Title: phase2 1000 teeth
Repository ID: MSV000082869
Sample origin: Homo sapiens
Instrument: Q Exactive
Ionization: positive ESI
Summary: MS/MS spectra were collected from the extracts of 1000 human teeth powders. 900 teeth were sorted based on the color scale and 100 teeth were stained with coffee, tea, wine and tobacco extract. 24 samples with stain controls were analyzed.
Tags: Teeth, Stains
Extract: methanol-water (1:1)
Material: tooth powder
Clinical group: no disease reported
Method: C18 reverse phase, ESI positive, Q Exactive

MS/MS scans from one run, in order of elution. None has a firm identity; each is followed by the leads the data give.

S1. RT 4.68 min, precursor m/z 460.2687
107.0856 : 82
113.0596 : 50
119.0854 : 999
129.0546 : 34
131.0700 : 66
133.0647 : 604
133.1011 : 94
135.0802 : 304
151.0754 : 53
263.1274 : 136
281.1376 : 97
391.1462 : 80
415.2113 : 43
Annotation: C26H38NO6+; most likely C26H34O6 as [M+NH4]+. No structure assigned. Confidence 0.81.
Assigned peaks: 107.0856: C8H11+ | 113.0596: C6H9O2+ | 119.0854: C9H11+ | 131.0700: C6H11O3+ | 133.0647: C9H9O+ | 133.1011: C10H13+ | 135.0802: C9H11O+ | 151.0754: C9H11O2+ | 263.1274: C15H19O4+ | 281.1376: C15H21O5+ | 415.2113: C24H31O6+ (loss of C2H7N)

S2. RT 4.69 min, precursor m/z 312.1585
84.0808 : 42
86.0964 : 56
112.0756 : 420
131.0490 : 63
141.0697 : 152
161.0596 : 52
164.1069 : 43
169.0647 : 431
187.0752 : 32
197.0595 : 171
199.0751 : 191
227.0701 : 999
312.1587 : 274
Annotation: Likely Piperettine, O=C(C=CC=CC=Cc1ccc2c(c1)OCO2)N1CCCCC1 (C19H21NO3, [M+H]+). Likely class: Benzodioxoles. Confidence 0.72.
Possible structures for C19H21NO3 [M+H]+ (probability): Piperettine, O=C(C=CC=CC=Cc1ccc2c(c1)OCO2)N1CCCCC1: 72% | something else: 28%
Assigned peaks: 84.0808: C5H10N+ tetrahydropyridinium (piperidine type) | 86.0964: C5H12N+ (piece *N1CCCCC1) | 112.0756: C6H10NO+ (piece *C(=O)N1CCCCC1) | 131.0490: C9H7O+ | 141.0697: C11H9+ | 161.0596: C10H9O2+ | 164.1069: C10H14NO+ (piece *C=CC=CC(=O)N1CCCCC1) | 169.0647: C12H9O+ | 197.0595: C13H9O2+ | 199.0751: C13H11O2+ (piece *C=CC=CC=Cc1ccc2c(c1)OCO2) | 227.0701: C14H11O3+ (piece *C(=O)C=CC=CC=Cc1ccc2c(c1)OCO2) | 312.1587: C19H22NO3+ (precursor)

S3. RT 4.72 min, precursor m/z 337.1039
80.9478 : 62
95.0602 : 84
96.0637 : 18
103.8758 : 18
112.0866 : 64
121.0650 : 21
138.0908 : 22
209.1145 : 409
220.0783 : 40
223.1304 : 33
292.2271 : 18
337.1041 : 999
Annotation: Ion formula C18H18NaO5+; adduct and structure open. Another ion of the same compound would help confirm this.

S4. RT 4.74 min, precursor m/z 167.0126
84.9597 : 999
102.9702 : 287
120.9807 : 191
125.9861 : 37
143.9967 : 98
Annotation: Likely inorganic or metal-containing ion. Confidence 0.80.

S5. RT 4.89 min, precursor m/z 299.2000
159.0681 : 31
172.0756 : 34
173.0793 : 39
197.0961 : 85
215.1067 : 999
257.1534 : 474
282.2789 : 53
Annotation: C20H27O2+; most likely C20H26O2 as [M+H]+. No structure assigned. Confidence 0.81.
Possible structures for C20H26O2 [M+H]+ (probability): Cc1cc(O)c(C(C)C)cc1-c1cc(C(C)C)c(O)cc1C: 27% | Cc1cc(O)c(-c2c(O)cc(C)cc2C(C)C)c(C(C)C)c1: 6% | Cc1cc(-c2cc(C)cc(C(C)C)c2O)c(O)c(C(C)C)c1: 6% | Cc1cc(-c2cc(C)c(O)cc2C(C)C)c(C(C)C)cc1O: 5% | Cc1cc(-c2cc(C)c(O)c(C(C)C)c2)cc(C(C)C)c1O: 4% | something else: 52%
Assigned peaks: 197.0961: C14H13O+ | 215.1067: C14H15O2+ (loss of C6H12) | 257.1534: C17H21O2+ (loss of C3H6)

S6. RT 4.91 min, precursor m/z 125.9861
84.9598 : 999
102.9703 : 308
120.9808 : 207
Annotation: Probably not a sample metabolite as such: calcium adduct ion, CaC3H4NO2+. Confidence 0.65.

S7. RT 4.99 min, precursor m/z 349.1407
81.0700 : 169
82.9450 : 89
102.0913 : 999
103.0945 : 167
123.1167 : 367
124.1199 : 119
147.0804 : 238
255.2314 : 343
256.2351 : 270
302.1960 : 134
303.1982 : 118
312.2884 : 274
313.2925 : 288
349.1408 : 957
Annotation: Best ion formula, uncertain: C20H22NaO4+. Another ion of the same compound would help confirm this.

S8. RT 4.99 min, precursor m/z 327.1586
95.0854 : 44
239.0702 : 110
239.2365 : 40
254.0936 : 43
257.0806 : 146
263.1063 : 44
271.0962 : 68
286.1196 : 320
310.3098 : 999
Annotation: C20H23O4+; most likely C20H22O4 as [M+H]+. No structure assigned.

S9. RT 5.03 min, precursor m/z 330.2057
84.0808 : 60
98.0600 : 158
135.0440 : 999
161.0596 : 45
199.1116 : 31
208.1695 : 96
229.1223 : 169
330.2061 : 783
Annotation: [M+H]+ of C20H27NO3; best candidate, uncertain: Piperamide-C9:1, O=C(CCCCCCC=Cc1ccc2c(c1)OCO2)N1CCCC1. Confidence 0.53.
Possible structures for C20H27NO3 [M+H]+ (probability): Piperamide-C9:1, O=C(CCCCCCC=Cc1ccc2c(c1)OCO2)N1CCCC1: 53% | something else: 47%
Assigned peaks: 84.0808: C5H10N+ | 98.0600: C5H8NO+ | 135.0440: C8H7O2+ | 161.0596: C10H9O2+ | 208.1695: C13H22NO+ | 229.1223: C15H17O2+ | 330.2061: C20H28NO3+ (precursor)

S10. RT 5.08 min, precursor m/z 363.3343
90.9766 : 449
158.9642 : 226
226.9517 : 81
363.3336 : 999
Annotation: Ion formula C21H44N2NaO+; adduct and structure open. Another ion of the same compound would help confirm this.

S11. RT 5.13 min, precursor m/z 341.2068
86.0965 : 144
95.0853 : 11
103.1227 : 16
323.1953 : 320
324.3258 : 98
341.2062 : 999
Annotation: Best ion formula, uncertain: C17H29N2O5+. The call may need more than this one scan. Confidence 0.59.
Assigned peaks: 86.0965: C5H12N+ | 103.1227: C5H15N2+ | 323.1953: C17H27N2O4+ (loss of H2O) | 341.2062: C17H29N2O5+ (precursor)

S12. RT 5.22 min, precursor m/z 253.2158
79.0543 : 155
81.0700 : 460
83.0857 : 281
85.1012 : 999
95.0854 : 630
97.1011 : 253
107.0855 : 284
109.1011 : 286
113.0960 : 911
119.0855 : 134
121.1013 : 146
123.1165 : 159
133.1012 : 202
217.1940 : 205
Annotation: [M+H-H2O]+ of C16H30O3; best candidate, uncertain: 10-keto palmitic acid, CCCCCCC(=O)CCCCCCCCC(=O)O. Confidence 0.56.
Possible structures for C16H30O3 [M+H-H2O]+ (probability): 10-keto palmitic acid, CCCCCCC(=O)CCCCCCCCC(=O)O: 56% | something else: 44%
Assigned peaks: 79.0543: C6H7+ | 81.0700: C6H9+ | 83.0857: C6H11+ | 85.1012: C6H13+ | 95.0854: C7H11+ | 97.1011: C7H13+ | 107.0855: C8H11+ | 109.1011: C8H13+ | 113.0960: C7H13O+ | 119.0855: C9H11+ | 121.1013: C9H13+ | 123.1165: C9H15+ | 133.1012: C10H13+ | 217.1940: C16H25+ (loss of 2 H2O)

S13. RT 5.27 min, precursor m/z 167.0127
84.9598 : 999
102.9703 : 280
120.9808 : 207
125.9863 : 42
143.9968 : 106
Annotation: Likely inorganic or metal-containing ion. Confidence 0.80.

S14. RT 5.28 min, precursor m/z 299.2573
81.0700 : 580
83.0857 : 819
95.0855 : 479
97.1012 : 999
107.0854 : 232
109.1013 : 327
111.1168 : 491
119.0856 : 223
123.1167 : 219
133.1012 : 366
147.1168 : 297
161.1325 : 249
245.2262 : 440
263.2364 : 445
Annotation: C18H35O3+; most likely C18H34O3 as [M+H]+. No structure assigned. Confidence 0.80.
Possible structures for C18H34O3 [M+H]+ (probability): FA 18:1+1O, CCCCCCCCC1OC1CCCCCCCC(=O)O: 31% | 10-Oxooctadecanoic acid, CCCCCCCCC(=O)CCCCCCCCC(=O)O: 5% | 12-Oxooctadecanoic acid, CCCCCCC(=O)CCCCCCCCCCC(=O)O: 4% | something else: 60%
Assigned peaks: 81.0700: C6H9+ | 83.0857: C6H11+ | 95.0855: C7H11+ | 97.1012: C7H13+ | 107.0854: C8H11+ | 109.1013: C8H13+ | 111.1168: C8H15+ | 119.0856: C9H11+ | 123.1167: C9H15+ | 133.1012: C10H13+ | 147.1168: C11H15+ | 161.1325: C12H17+ | 245.2262: C18H29+ (loss of 3 H2O) | 263.2364: C18H31O+ (loss of 2 H2O)

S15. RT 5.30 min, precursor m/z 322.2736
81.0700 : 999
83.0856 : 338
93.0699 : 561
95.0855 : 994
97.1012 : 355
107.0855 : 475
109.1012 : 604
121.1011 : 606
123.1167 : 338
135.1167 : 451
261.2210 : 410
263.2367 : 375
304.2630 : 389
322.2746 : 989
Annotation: A weak lead: NAE 18:3, C20H35NO2, [M+H]+. Confidence 0.58.
Assigned peaks: 81.0700: C6H9+ | 83.0856: C6H11+ | 93.0699: C7H9+ | 95.0855: C7H11+ | 97.1012: C7H13+ | 107.0855: C8H11+ | 109.1012: C8H13+ | 121.1011: C9H13+ | 123.1167: C9H15+ | 135.1167: C10H15+ | 261.2210: C18H29O+ (loss of C2H7NO) | 263.2367: C18H31O+ (loss of C2H5NO) | 304.2630: C20H34NO+ (loss of H2O) | 322.2746: C20H36NO2+ (precursor)

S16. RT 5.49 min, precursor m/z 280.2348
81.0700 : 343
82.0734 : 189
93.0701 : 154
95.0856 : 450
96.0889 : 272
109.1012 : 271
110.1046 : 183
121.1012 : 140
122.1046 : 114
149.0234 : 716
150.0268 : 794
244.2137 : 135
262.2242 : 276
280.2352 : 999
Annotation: Ion formula C18H31O2+; adduct and structure open. What was isolated is the M+1 isotope of that ion.

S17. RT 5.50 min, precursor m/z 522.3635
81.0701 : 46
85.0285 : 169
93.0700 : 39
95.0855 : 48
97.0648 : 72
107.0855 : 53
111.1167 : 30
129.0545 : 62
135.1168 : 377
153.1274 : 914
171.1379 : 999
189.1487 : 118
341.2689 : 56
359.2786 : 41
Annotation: Likely Rha-C10-C10, CCCCCCCC(CC(=O)O)OC(=O)CC(CCCCCCC)OC1OC(C)C(O)C(O)C1O or a close isomer (C26H48O9, [M+NH4]+). Confidence 0.76.
Possible structures for C26H48O9 [M+NH4]+ (probability): Rha-C10-C10, CCCCCCCC(CC(=O)O)OC(=O)CC(CCCCCCC)OC1OC(C)C(O)C(O)C1O: 76% | something else: 24%
Assigned peaks: 81.0701: C6H9+ | 85.0285: C4H5O2+ | 95.0855: C7H11+ | 97.0648: C6H9O+ | 107.0855: C8H11+ | 129.0545: C6H9O3+ | 135.1168: C10H15+ | 153.1274: C10H17O+ | 171.1379: C10H19O2+ | 189.1487: C10H21O3+ | 341.2689: C20H37O4+ | 359.2786: C20H39O5+

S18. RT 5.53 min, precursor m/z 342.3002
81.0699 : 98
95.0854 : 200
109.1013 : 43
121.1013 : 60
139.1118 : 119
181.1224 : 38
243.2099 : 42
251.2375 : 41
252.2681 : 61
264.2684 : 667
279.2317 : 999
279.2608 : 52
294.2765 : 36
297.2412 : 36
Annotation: A weak lead: Cer 20:1;O2, C20H39NO3, [M+H]+. Confidence 0.52.
Assigned peaks: 81.0699: C6H9+ | 95.0854: C7H11+ | 109.1013: C8H13+ | 121.1013: C9H13+ | 139.1118: C9H15O+ | 243.2099: C18H27+ (loss of C2H13NO3) | 251.2375: C17H31O+ (loss of C3H9NO2) | 252.2681: C17H34N+ (loss of C3H6O3) | 264.2684: C18H34N+ (loss of C2H6O3) | 279.2317: C18H31O2+ (loss of C2H9NO)

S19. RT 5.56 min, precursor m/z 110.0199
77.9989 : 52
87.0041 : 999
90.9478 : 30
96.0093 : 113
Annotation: Probably not a sample metabolite as such: magnesium adduct ion, MgC2H4N3O+. Confidence 0.92.

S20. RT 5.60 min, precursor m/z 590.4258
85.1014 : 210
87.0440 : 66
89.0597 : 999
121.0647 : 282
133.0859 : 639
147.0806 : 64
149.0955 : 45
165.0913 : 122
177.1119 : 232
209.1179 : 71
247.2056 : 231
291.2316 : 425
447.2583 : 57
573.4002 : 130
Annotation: Tentatively CCCCCCCCCc1ccc(OCCOCCOCCOCCOCCOCCOCCOCCO)cc1 or a related isomer (C31H56O9, [M+NH4]+). Likely class: Phenol ethers. Confidence 0.52.
Possible structures for C31H56O9 [M+NH4]+ (probability): CCCCCCCCCc1ccc(OCCOCCOCCOCCOCCOCCOCCOCCO)cc1: 30% | CCCCCCC(C)(C)c1ccc(OCCOCCOCCOCCOCCOCCOCCOCCO)cc1: 20% | something else: 50%
Assigned peaks: 85.1014: C6H13+ | 87.0440: C4H7O2+ | 121.0647: C8H9O+ | 147.0806: C10H11O+ | 149.0955: C10H13O+ | 165.0913: C10H13O2+ | 209.1179: C12H17O3+ | 247.2056: C17H27O+ | 291.2316: C19H31O2+ | 447.2583: C22H39O9+ | 573.4002: C31H57O9+ (loss of NH3)

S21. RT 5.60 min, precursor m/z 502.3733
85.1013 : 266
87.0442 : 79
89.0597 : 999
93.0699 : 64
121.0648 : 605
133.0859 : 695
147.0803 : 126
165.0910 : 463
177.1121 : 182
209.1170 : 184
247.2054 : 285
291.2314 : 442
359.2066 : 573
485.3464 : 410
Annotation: Tentatively CCCCCCCCCc1ccc(OCCOCCOCCOCCOCCOCCO)cc1 or a related isomer (C27H48O7, [M+NH4]+). Confidence 0.51.
Possible structures for C27H48O7 [M+NH4]+ (probability): CCCCCCC(C)(C)c1ccc(OCCOCCOCCOCCOCCOCCO)cc1: 21% | CCCCCCCCCc1ccc(OCCOCCOCCOCCOCCOCCO)cc1: 14% | something else: 65%
Assigned peaks: 85.1013: C6H13+ | 87.0442: C4H7O2+ | 93.0699: C7H9+ | 121.0648: C8H9O+ | 147.0803: C10H11O+ | 165.0910: C10H13O2+ | 209.1170: C12H17O3+ | 247.2054: C17H27O+ | 359.2066: C18H31O7+ | 485.3464: C27H49O7+ (loss of NH3)

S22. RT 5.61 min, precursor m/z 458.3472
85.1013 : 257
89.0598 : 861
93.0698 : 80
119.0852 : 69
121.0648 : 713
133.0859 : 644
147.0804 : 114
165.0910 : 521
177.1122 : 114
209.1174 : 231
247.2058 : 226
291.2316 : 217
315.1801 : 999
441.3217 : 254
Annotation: Tentatively CCCCCCCCCc1ccc(OCCOCCOCCOCCOCCO)cc1 or a related isomer (C25H44O6, [M+NH4]+). Confidence 0.51.
Possible structures for C25H44O6 [M+NH4]+ (probability): CCCCCCC(C)(C)c1ccc(OCCOCCOCCOCCOCCO)cc1: 28% | CCCCCCCCCc1ccc(OCCOCCOCCOCCOCCO)cc1: 14% | something else: 58%
Assigned peaks: 85.1013: C6H13+ | 93.0698: C7H9+ | 119.0852: C9H11+ | 121.0648: C8H9O+ | 147.0804: C10H11O+ | 165.0910: C10H13O2+ | 209.1174: C12H17O3+ | 247.2058: C17H27O+ | 315.1801: C16H27O6+ | 441.3217: C25H45O6+ (loss of NH3)

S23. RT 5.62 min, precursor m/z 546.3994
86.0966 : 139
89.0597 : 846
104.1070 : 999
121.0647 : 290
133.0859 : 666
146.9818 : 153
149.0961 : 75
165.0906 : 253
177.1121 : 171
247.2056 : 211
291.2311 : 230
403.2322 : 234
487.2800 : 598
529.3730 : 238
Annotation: Ion formula C29H56NO8+; adduct and structure open. This scan alone may not settle the call. Confidence 0.97.
Assigned peaks: 121.0647: C8H9O+ | 149.0961: C10H13O+ | 165.0906: C10H13O2+ | 247.2056: C17H27O+ | 291.2311: C19H31O2+ | 403.2322: C20H35O8+ | 529.3730: C29H53O8+ (loss of NH3)

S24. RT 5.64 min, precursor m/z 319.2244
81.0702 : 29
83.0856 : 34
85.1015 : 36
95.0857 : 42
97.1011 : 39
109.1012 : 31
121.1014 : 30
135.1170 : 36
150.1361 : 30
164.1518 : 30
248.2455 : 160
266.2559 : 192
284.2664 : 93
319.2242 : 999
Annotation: Ion formula C18H32NaO3+; adduct and structure open. Another ion of the same compound would help confirm this.

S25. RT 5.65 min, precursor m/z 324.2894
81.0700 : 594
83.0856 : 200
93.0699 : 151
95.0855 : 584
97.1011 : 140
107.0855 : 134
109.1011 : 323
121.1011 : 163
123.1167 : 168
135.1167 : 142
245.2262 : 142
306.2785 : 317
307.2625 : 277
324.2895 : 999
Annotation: C20H38NO2+; most likely C20H37NO2 as [M+H]+. No structure assigned. Confidence 0.96.
Assigned peaks: 81.0700: C6H9+ | 83.0856: C6H11+ | 93.0699: C7H9+ | 95.0855: C7H11+ | 97.1011: C7H13+ | 107.0855: C8H11+ | 109.1011: C8H13+ | 121.1011: C9H13+ | 123.1167: C9H15+ | 135.1167: C10H15+ | 245.2262: C18H29+ (loss of C2H9NO2) | 306.2785: C20H36NO+ (loss of H2O) | 307.2625: C20H35O2+ (loss of NH3) | 324.2895: C20H38NO2+ (precursor)

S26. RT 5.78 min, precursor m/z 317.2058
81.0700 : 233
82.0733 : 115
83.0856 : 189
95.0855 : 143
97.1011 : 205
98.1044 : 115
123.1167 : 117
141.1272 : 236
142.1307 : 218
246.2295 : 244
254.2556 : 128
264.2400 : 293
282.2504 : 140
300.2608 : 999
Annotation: Fragments with one fitting formula: 141.1272 C9H17O+, 123.1167 C9H15+, 97.1011 C7H13+, 95.0855 C7H11+, 83.0856 C6H11+, 81.0700 C6H9+.

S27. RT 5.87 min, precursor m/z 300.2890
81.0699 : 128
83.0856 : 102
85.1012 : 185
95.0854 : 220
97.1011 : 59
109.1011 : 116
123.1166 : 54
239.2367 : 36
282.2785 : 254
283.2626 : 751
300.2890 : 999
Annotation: Likely Palmitoylethanolamide, CCCCCCCCCCCCCCCC(=O)NCCO or a close isomer (C18H37NO2, [M+H]+). Confidence 0.76.
Possible structures for C18H37NO2 [M+H]+ (probability): Palmitoylethanolamide, CCCCCCCCCCCCCCCC(=O)NCCO: 76% | 2-aminoethyl hexadecanoate, CCCCCCCCCCCCCCCC(=O)OCCN: 4% | something else: 20%
Assigned peaks: 81.0699: C6H9+ | 83.0856: C6H11+ | 85.1012: C6H13+ | 95.0854: C7H11+ | 97.1011: C7H13+ | 109.1011: C8H13+ | 123.1166: C9H15+ | 239.2367: C16H31O+ (loss of C2H7NO) | 282.2785: C18H36NO+ (loss of H2O) | 283.2626: C18H35O2+ (loss of NH3) | 300.2890: C18H38NO2+ (precursor)

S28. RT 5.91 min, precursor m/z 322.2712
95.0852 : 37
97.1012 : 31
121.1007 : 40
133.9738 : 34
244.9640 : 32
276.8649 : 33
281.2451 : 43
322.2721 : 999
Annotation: C18H37NNaO2+; most likely C18H37NO2 as [M+Na]+. No structure assigned. Confidence 0.70.
Possible structures for C18H37NO2 [M+Na]+ (probability): Palmitoylethanolamide, CCCCCCCCCCCCCCCC(=O)NCCO: 30% | undecyl 7-aminoheptanoate, CCCCCCCCCCCOC(=O)CCCCCCN: 7% | 12-hydroxyoctadecanamide, CCCCCCC(O)CCCCCCCCCCC(N)=O: 5% | something else: 58%
Assigned peaks: 95.0852: C7H11+ | 97.1012: C7H13+ | 121.1007: C9H13+ | 281.2451: C16H34NaO2+ (loss of C2H3N) | 322.2721: C18H37NNaO2+ (precursor)

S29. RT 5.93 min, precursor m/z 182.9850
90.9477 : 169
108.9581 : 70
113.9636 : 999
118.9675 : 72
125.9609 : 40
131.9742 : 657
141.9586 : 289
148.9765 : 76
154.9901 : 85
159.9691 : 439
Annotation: Likely inorganic or metal-containing ion. Confidence 0.80.
